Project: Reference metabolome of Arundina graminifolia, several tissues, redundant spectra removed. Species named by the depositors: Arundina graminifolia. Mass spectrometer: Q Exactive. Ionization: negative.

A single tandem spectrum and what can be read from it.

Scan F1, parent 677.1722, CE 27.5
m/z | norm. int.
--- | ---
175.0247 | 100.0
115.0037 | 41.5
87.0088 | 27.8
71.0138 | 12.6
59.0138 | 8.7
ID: Best ion formula, uncertain: C31H33O17-. (p = 0.61).
Assigned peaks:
  59.0138: C2H3O2-
  71.0138: C3H3O2-
  87.0088: C3H3O3-
  115.0037: C4H3O4-
  175.0247: C6H7O6-
